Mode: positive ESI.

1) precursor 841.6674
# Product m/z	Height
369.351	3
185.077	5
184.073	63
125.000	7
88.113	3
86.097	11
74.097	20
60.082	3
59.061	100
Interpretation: Fragments with one fitting formula: 86.097 C5H12N+, 74.097 C4H12N+, 59.061 C2H7N2+. RT 10.6 min.

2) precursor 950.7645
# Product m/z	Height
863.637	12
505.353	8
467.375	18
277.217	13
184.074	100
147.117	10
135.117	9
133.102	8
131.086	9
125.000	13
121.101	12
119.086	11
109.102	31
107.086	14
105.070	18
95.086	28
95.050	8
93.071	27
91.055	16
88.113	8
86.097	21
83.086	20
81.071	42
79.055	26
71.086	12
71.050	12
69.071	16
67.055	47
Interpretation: Fragments with one fitting formula: 147.117 C11H15+, 135.117 C10H15+, 133.102 C10H13+, 131.086 C10H11+, 121.101 C9H13+, 119.086 C9H11+, 109.102 C8H13+, 107.086 C8H11+, 105.070 C8H9+, 95.086 C7H11+, 93.071 C7H9+, 91.055 C7H7+, 88.113 C5H14N+, 86.097 C5H12N+, 83.086 C6H11+, 81.071 C6H9+, 79.055 C6H7+, 71.086 C5H11+, 71.050 C4H7O+, 69.071 C5H9+, 67.055 C5H7+. Commonly read as 91.055 (benzyl or tropylium), though other structures fit. RT 10.6 min.

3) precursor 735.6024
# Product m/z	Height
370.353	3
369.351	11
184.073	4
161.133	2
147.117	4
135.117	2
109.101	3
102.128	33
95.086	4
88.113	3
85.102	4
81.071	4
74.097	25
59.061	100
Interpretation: Fragments with one fitting formula: 102.128 C6H16N+, 74.097 C4H12N+, 59.061 C2H7N2+. Formula candidates: C40H84N2O7P+ 0.09. RT 10.6 min.

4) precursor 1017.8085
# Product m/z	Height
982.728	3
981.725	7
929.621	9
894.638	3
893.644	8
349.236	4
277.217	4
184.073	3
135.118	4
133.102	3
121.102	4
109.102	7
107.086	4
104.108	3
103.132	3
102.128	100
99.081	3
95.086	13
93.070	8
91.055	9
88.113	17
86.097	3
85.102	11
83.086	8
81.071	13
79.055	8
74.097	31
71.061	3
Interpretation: Fragments with one fitting formula: 109.102 C8H13+, 102.128 C6H16N+, 95.086 C7H11+, 93.070 C7H9+, 91.055 C7H7+, 88.113 C5H14N+, 85.102 C6H13+, 83.086 C6H11+, 81.071 C6H9+, 79.055 C6H7+, 74.097 C4H12N+. RT 10.7 min.

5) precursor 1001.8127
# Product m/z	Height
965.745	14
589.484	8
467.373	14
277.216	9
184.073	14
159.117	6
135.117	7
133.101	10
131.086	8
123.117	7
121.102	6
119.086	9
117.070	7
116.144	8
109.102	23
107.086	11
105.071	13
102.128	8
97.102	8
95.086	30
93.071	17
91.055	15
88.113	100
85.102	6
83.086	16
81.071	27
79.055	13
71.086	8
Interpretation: Fragments with one fitting formula: 159.117 C12H15+, 135.117 C10H15+, 133.101 C10H13+, 131.086 C10H11+, 123.117 C9H15+, 121.102 C9H13+, 119.086 C9H11+, 117.070 C9H9+, 116.144 C7H18N+, 109.102 C8H13+, 107.086 C8H11+, 105.071 C8H9+, 102.128 C6H16N+, 97.102 C7H13+, 95.086 C7H11+, 93.071 C7H9+, 91.055 C7H7+, 88.113 C5H14N+, 85.102 C6H13+, 83.086 C6H11+, 81.071 C6H9+, 79.055 C6H7+, 71.086 C5H11+. RT 10.7 min.

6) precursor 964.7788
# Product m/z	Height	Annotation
783.612	23
627.461	17
589.482	47	C37H65O5+
505.353	31	C30H49O6+
467.373	47	C28H51O5+
277.216	43	C18H29O2+
161.133	17	C12H17+
151.112	28	C10H15O+
149.132	17	C11H17+
147.117	19	C11H15+
133.102	18	C10H13+
131.086	20	C10H11+
121.101	26	C9H13+
119.086	30	C9H11+
109.102	78	C8H13+
107.086	28	C8H11+
105.070	28	C8H9+
95.086	71	C7H11+
95.050	16	C6H7O+
93.070	51	C7H9+
91.055	43	C7H7+
83.086	53	C6H11+
81.071	88	C6H9+
79.055	41	C6H7+
71.086	33	C5H11+
71.050	25	C4H7O+
69.071	38	C5H9+
67.055	100	C5H7+
Interpretation: Ion formula probably C57H106NO10+. RT 10.7 min.

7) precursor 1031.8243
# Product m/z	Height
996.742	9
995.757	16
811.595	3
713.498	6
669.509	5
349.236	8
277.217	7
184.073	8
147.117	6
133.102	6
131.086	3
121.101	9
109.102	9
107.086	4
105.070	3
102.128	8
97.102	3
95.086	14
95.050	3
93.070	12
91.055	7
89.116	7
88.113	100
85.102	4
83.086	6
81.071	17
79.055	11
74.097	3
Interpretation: Fragments with one fitting formula: 147.117 C11H15+, 133.102 C10H13+, 121.101 C9H13+, 109.102 C8H13+, 102.128 C6H16N+, 95.086 C7H11+, 93.070 C7H9+, 91.055 C7H7+, 88.113 C5H14N+, 83.086 C6H11+, 81.071 C6H9+, 79.055 C6H7+. RT 10.7 min.

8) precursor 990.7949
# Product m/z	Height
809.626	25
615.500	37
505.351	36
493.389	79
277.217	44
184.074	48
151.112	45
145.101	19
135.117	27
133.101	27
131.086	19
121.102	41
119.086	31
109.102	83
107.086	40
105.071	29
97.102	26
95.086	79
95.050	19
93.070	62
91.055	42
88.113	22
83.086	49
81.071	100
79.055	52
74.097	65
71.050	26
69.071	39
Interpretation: Fragments with one fitting formula: 145.101 C11H13+, 135.117 C10H15+, 133.101 C10H13+, 131.086 C10H11+, 121.102 C9H13+, 119.086 C9H11+, 109.102 C8H13+, 107.086 C8H11+, 105.071 C8H9+, 97.102 C7H13+, 95.086 C7H11+, 95.050 C6H7O+, 93.070 C7H9+, 91.055 C7H7+, 88.113 C5H14N+, 83.086 C6H11+, 81.071 C6H9+, 79.055 C6H7+, 74.097 C4H12N+, 71.050 C4H7O+, 69.071 C5H9+. Commonly read as 91.055 (benzyl or tropylium), though other structures fit. RT 10.7 min.

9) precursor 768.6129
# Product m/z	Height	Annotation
370.355	19
369.352	100	C27H45+
367.336	15	C27H43+
175.148	13	C13H19+
161.132	33	C12H17+
159.117	10	C12H15+
149.133	15	C11H17+
147.117	38	C11H15+
135.117	28	C10H15+
133.101	19	C10H13+
123.117	13	C9H15+
121.102	15	C9H13+
119.086	14	C9H11+
111.117	9	C8H15+
109.102	31	C8H13+
107.086	16	C8H11+
105.070	14	C8H9+
97.102	13	C7H13+
95.086	40	C7H11+
93.070	16	C7H9+
88.113	11
83.086	16	C6H11+
81.071	33	C6H9+
79.055	11	C6H7+
71.086	14	C5H11+
69.071	17	C5H9+
67.055	16	C5H7+
59.061	78
Interpretation: Ion formula probably C48H82NO6+. Estimated probability 0.54. RT 10.7 min.

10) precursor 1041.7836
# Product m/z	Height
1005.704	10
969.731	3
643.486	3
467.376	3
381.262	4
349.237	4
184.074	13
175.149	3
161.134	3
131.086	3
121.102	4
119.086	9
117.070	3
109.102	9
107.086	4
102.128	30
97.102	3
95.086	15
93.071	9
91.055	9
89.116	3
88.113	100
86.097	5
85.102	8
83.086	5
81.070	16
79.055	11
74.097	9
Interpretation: Fragments with one fitting formula: 119.086 C9H11+, 109.102 C8H13+, 102.128 C6H16N+, 95.086 C7H11+, 93.071 C7H9+, 91.055 C7H7+, 88.113 C5H14N+, 85.102 C6H13+, 81.070 C6H9+, 79.055 C6H7+, 74.097 C4H12N+. RT 10.7 min.

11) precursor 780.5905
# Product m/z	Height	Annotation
639.565	11
392.293	33	C20H43NO4P+
390.308	12
389.305	76	C25H41O3+
369.351	33	C27H45+
294.316	10	C20H40N+
184.074	11
147.117	9	C11H15+
135.117	10	C10H15+
133.102	8	C10H13+
121.101	11	C9H13+
119.086	10	C9H11+
116.144	17	C7H18N+
109.102	22	C8H13+
107.086	10	C8H11+
105.071	10	C8H9+
102.128	10	C6H16N+
95.086	30	C7H11+
93.071	15	C7H9+
91.936	8
91.055	15	C7H7+
88.113	11	C5H14N+
83.086	9	C6H11+
81.071	29	C6H9+
79.055	13	C6H7+
69.071	13	C5H9+
67.055	24	C5H7+
59.061	100
Interpretation: The ion is C45H83NO7P+. Likely class: Glycerophospholipids. Estimated probability 0.94. RT 10.8 min.

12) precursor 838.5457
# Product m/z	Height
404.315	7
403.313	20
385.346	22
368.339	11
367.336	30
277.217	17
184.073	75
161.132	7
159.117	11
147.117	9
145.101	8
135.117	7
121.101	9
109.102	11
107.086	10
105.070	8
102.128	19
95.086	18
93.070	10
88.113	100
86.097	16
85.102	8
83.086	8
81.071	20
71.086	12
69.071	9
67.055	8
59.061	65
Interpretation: Fragments with one fitting formula: 159.117 C12H15+, 147.117 C11H15+, 145.101 C11H13+, 135.117 C10H15+, 121.101 C9H13+, 109.102 C8H13+, 107.086 C8H11+, 105.070 C8H9+, 102.128 C6H16N+, 95.086 C7H11+, 93.070 C7H9+, 88.113 C5H14N+, 86.097 C5H12N+, 85.102 C6H13+, 83.086 C6H11+, 81.071 C6H9+, 71.086 C5H11+, 69.071 C5H9+, 67.055 C5H7+, 59.061 C2H7N2+. RT 10.8 min.

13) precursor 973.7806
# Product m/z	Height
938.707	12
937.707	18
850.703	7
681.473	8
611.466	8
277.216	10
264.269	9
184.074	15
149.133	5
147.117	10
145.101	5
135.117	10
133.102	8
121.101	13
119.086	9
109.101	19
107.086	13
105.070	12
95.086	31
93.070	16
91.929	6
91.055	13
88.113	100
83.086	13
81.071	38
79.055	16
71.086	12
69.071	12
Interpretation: Fragments with one fitting formula: 149.133 C11H17+, 147.117 C11H15+, 145.101 C11H13+, 135.117 C10H15+, 133.102 C10H13+, 121.101 C9H13+, 119.086 C9H11+, 109.101 C8H13+, 107.086 C8H11+, 105.070 C8H9+, 95.086 C7H11+, 93.070 C7H9+, 91.055 C7H7+, 88.113 C5H14N+, 83.086 C6H11+, 81.071 C6H9+, 79.055 C6H7+, 71.086 C5H11+, 69.071 C5H9+. RT 10.8 min.

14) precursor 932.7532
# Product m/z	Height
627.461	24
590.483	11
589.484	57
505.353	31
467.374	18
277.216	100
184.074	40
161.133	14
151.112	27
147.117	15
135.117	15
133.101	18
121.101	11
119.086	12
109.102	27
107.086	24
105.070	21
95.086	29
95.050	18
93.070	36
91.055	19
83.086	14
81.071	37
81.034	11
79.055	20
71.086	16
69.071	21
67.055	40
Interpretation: Fragments with one fitting formula: 161.133 C12H17+, 147.117 C11H15+, 135.117 C10H15+, 133.101 C10H13+, 121.101 C9H13+, 119.086 C9H11+, 109.102 C8H13+, 107.086 C8H11+, 105.070 C8H9+, 95.086 C7H11+, 93.070 C7H9+, 91.055 C7H7+, 83.086 C6H11+, 81.071 C6H9+, 81.034 C5H5O+, 79.055 C6H7+, 71.086 C5H11+, 69.071 C5H9+, 67.055 C5H7+. Commonly read as 91.055 (benzyl or tropylium), though other structures fit. RT 10.8 min.

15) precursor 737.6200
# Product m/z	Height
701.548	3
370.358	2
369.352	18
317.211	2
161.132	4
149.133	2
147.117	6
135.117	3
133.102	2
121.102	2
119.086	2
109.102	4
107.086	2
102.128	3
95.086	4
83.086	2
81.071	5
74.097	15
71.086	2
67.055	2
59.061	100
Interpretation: Fragments with one fitting formula: 147.117 C11H15+, 81.071 C6H9+, 74.097 C4H12N+, 59.061 C2H7N2+. RT 10.8 min.

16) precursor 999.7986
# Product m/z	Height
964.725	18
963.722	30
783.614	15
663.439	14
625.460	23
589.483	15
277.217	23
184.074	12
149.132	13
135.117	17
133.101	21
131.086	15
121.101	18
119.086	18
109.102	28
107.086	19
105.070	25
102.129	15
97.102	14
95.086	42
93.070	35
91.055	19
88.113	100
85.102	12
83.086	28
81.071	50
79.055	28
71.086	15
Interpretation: Fragments with one fitting formula: 149.132 C11H17+, 135.117 C10H15+, 133.101 C10H13+, 131.086 C10H11+, 121.101 C9H13+, 119.086 C9H11+, 109.102 C8H13+, 107.086 C8H11+, 105.070 C8H9+, 102.129 C6H16N+, 97.102 C7H13+, 95.086 C7H11+, 93.070 C7H9+, 91.055 C7H7+, 88.113 C5H14N+, 85.102 C6H13+, 83.086 C6H11+, 81.071 C6H9+, 79.055 C6H7+, 71.086 C5H11+. Commonly read as 91.055 (benzyl or tropylium), though other structures fit. RT 10.8 min.

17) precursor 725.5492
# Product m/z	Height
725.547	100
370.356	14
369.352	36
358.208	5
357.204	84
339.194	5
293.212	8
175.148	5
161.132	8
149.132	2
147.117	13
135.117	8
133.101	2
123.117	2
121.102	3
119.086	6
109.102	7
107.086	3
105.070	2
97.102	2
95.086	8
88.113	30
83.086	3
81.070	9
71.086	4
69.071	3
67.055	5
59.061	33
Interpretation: Fragments with one fitting formula: 161.132 C12H17+, 147.117 C11H15+, 135.117 C10H15+, 119.086 C9H11+, 109.102 C8H13+, 95.086 C7H11+, 88.113 C5H14N+, 81.070 C6H9+, 71.086 C5H11+, 67.055 C5H7+, 59.061 C2H7N2+. RT 10.8 min.

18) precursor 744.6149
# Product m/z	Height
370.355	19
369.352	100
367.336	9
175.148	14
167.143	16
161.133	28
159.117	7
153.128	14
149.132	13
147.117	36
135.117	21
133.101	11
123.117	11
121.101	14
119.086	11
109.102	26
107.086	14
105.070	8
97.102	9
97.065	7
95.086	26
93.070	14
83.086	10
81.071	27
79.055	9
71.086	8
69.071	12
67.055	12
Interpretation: Formula candidates: C46H82NO6+ 0.55. Top candidate: [M+NH4]+ of C46H78O6. If C46H82NO6+: fragments: 369.352 C27H45+, 367.336 C27H43+, 175.148 C13H19+, 167.143 C11H19O+, 161.133 C12H17+, 159.117 C12H15+, 153.128 C10H17O+, 149.132 C11H17+, 147.117 C11H15+, 135.117 C10H15+, 133.101 C10H13+, 123.117 C9H15+, 121.101 C9H13+, 119.086 C9H11+, 109.102 C8H13+, 107.086 C8H11+, 105.070 C8H9+, 97.102 C7H13+, 97.065 C6H9O+, 95.086 C7H11+, 93.070 C7H9+, 83.086 C6H11+, 81.071 C6H9+, 79.055 C6H7+, 71.086 C5H11+, 69.071 C5H9+, 67.055 C5H7+. RT 10.8 min.

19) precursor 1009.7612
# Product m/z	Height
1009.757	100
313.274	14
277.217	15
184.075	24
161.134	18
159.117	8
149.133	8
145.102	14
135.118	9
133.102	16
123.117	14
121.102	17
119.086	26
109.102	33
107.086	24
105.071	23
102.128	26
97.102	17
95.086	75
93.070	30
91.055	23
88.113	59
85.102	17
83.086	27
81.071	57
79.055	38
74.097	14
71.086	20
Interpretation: Fragments with one fitting formula: 161.134 C12H17+, 159.117 C12H15+, 149.133 C11H17+, 145.102 C11H13+, 135.118 C10H15+, 133.102 C10H13+, 123.117 C9H15+, 121.102 C9H13+, 119.086 C9H11+, 109.102 C8H13+, 107.086 C8H11+, 105.071 C8H9+, 102.128 C6H16N+, 97.102 C7H13+, 95.086 C7H11+, 93.070 C7H9+, 91.055 C7H7+, 88.113 C5H14N+, 85.102 C6H13+, 83.086 C6H11+, 81.071 C6H9+, 79.055 C6H7+, 74.097 C4H12N+, 71.086 C5H11+. Commonly read as 91.055 (benzyl or tropylium), though other structures fit. RT 10.9 min.

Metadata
Source: Homo sapiens
Preparation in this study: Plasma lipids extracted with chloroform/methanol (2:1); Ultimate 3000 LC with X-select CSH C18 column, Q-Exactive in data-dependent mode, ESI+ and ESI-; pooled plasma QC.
Extract: chloroform/methanol (2:1)
Material: plasma
Project: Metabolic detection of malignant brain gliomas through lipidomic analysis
Tags: Malignant brain gliomas, Lipidomics
Accession: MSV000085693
